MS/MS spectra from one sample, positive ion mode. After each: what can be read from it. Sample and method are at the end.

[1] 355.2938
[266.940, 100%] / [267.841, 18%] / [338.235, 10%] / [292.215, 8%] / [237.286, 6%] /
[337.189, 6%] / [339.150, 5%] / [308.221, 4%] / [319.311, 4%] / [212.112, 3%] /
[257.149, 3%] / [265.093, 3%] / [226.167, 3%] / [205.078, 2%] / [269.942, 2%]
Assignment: Tentative composition C20H39N2O3+. A better scan would help confirm this. Much of the strong signal is not assigned to this ion. Eluted at 492 s.

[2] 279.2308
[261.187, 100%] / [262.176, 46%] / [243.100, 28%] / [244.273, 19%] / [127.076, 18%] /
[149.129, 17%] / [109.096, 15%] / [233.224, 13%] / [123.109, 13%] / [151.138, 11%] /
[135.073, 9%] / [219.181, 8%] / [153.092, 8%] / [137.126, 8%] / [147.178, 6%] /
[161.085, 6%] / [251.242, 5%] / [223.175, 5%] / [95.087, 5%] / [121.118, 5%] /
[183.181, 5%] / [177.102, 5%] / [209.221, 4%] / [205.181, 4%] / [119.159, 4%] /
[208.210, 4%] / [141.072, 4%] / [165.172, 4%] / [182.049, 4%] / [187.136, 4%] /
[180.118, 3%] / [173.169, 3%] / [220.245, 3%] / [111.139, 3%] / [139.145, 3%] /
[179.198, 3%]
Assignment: Tentative composition C18H31O2+. Much of the strong signal is not assigned to this ion. Eluted at 490 s.

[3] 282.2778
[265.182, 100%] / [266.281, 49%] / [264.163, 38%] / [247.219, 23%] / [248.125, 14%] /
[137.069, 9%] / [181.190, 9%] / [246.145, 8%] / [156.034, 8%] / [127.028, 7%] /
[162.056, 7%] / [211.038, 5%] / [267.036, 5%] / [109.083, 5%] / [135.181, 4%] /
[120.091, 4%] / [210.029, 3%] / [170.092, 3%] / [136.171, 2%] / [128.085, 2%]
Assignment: Tentative composition C18H36NO+. Much of the strong signal is not assigned to this ion. Eluted at 497 s.

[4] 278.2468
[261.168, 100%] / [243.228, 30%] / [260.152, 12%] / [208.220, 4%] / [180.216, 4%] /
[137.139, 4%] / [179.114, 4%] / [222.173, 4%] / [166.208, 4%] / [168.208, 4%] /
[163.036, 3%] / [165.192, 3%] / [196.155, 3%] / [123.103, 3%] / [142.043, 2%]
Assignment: The ion is C18H32NO+. A better scan would help confirm this. Much of the strong signal is not assigned to this ion. Eluted at 499 s.

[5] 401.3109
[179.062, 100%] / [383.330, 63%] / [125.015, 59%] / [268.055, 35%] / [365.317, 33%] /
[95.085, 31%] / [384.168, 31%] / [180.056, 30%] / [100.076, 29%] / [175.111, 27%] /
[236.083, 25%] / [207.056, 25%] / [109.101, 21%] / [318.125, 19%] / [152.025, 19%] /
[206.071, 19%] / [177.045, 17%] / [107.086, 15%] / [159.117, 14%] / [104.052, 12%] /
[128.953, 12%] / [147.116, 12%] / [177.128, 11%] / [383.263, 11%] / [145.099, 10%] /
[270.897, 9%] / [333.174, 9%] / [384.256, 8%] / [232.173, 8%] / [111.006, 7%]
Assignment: By mass alone: 159.117 C12H15+, 147.116 C11H15+, 109.101 C8H13+, 107.086 C8H11+, 100.076 C5H10NO+, 95.085 C7H11+. No confident formula. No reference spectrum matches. Eluted at 509 s.

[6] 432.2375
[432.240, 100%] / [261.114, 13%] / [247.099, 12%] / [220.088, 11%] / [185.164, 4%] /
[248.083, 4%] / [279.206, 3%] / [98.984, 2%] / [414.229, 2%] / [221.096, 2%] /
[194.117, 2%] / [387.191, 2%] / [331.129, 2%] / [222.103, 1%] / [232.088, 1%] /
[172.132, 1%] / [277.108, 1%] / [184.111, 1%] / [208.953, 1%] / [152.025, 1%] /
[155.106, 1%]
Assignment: Neutral losses: H2O to 414.229. No confident formula. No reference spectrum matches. Eluted at 499 s.

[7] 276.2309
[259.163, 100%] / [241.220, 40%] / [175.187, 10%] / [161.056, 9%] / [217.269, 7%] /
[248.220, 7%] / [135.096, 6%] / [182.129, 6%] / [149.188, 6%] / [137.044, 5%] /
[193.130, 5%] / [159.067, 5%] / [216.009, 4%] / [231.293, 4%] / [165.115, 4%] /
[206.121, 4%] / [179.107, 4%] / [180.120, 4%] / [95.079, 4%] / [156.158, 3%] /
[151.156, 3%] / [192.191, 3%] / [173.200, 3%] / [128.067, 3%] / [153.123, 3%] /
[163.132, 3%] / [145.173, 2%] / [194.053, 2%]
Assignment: The ion is C18H30NO+. A better scan would help confirm this. Much of the strong signal is not assigned to this ion. Eluted at 493 s.

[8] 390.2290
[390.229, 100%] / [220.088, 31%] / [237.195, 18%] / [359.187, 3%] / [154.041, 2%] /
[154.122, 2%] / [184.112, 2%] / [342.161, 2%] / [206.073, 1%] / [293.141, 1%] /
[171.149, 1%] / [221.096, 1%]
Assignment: Neutral losses: CH5N to 359.187. By mass alone: 154.122 C9H16NO+. Candidate ion formulas, none certain: C22H33ClN3O+ (score 0.27, explains 94%). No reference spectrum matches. Eluted at 500 s.

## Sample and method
Source: Mus musculus
Mass spectrometer: LTQ Orbitrap Velos
Material: brain cortex
Extract: MPLEx chloroform/methanol, lipid phase
Strain: C57BL/6J
Time: 6 days
Treatment: mock (PBS)
Method: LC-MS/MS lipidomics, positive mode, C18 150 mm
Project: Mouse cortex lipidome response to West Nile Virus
